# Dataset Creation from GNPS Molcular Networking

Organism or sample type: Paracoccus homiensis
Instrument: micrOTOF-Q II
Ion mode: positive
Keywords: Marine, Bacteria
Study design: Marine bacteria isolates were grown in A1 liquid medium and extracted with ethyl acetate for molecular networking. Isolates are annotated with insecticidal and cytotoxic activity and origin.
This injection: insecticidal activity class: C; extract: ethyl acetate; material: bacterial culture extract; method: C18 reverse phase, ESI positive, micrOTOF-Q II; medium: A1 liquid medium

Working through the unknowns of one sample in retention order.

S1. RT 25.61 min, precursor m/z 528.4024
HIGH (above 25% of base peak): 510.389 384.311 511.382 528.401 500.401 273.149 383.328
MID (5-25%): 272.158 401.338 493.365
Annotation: Ion C28H54N3O6+, likely [M+H]+ of C28H53N3O6; structure open.
Peak assignments: 272.158: C12H22N3O4+; 273.149: C17H21O3+; 500.401: C27H54N3O5+ loss of CO; 510.389: C28H52N3O5+ loss of H2O; 528.401: precursor

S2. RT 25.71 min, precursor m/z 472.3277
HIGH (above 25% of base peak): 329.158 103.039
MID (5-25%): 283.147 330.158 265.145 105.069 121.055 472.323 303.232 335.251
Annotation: Small ions: 105.069 C8H9+, 103.039 C4H7O3+.

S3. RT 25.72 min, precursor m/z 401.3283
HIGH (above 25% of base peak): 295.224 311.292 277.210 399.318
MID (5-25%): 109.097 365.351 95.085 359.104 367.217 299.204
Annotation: Small ions: 95.085 C7H11+.

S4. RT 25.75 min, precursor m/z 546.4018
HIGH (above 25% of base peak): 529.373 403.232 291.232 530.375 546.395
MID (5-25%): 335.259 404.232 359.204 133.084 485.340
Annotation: Ion C29H56NO8+, likely [M+NH4]+ of C29H52O8; structure open. Class: Benzene and substituted derivatives.
Peak assignments: 291.232: C19H31O2+; 359.204: C18H31O7+; 403.232: C20H35O8+; 529.373: C29H53O8+ loss of NH3; 546.395: precursor
Structure candidates for C29H52O8 [M+NH4]+, most likely first: 8% CCCCCCC(C)(C)c1ccc(OCCOCCOCCOCCOCCOCCOCCO)cc1; 5% CCCCCCCCCc1ccc(OCCOCCOCCOCCOCCOCCOCCO)cc1; 87% none of these

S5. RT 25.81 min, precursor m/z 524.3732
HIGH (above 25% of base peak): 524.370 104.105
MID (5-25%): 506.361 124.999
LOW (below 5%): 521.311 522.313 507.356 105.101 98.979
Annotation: Ion formula C26H55NO7P+; adduct and structure open.

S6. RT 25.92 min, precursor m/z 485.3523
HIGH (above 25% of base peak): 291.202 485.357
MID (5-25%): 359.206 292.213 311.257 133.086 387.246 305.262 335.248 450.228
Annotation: Ion formula probably C27H49O7+. This ion alone may not settle the call. Some main peaks are unassigned, so the spectrum may be mixed.

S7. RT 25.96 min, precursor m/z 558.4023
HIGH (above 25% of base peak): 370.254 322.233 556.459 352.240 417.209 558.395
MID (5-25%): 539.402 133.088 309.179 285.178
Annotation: Ion formula C30H56NO8+; adduct and structure open. This ion alone may not settle the call.

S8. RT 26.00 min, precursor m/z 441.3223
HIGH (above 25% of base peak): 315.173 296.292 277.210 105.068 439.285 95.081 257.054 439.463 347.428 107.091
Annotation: Ion formula probably C25H45O6+. This ion alone may not settle the call. Some main peaks are unassigned, so the spectrum may be mixed.

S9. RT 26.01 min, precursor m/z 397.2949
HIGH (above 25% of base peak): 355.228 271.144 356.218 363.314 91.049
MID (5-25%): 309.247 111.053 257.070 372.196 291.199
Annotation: Ion formula probably C23H41O5+. This ion alone may not settle the call. Some main peaks are unassigned, so the spectrum may be mixed.

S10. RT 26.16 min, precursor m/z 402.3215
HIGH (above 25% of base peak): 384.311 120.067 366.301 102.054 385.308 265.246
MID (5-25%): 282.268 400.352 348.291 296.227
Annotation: Ion C22H44NO5+, likely [M+H]+ of C22H43NO5; structure open.

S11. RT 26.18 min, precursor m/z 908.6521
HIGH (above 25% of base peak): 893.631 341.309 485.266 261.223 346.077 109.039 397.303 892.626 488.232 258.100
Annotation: Ion formula probably C48H94NO12S+.
Peak assignments: 258.100: C8H20NO6S+; 261.223: C15H33OS+

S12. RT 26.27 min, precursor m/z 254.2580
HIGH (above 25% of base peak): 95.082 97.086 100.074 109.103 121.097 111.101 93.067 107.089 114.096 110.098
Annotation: No confident match or formula.

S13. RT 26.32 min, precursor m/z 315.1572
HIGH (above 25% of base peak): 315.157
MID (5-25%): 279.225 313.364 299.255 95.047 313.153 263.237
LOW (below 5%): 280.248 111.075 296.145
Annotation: Ion formula C17H24NaO4+; adduct and structure open. This ion alone may not settle the call.

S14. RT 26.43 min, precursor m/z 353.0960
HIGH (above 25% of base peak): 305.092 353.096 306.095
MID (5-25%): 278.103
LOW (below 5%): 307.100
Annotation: Losses from the precursor: CH4S to 305.092. Tentative formulas, best first: C19H17N2O3S+ (score 0.60, explains 95%). If right, neutral C19H16N2O3S, [M+H]+.

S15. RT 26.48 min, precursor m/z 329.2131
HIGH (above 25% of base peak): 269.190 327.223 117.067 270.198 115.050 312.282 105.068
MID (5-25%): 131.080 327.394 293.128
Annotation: Losses from the precursor: C2H4O2 to 269.190. Small ions: 131.080 C5H11N2O2+.
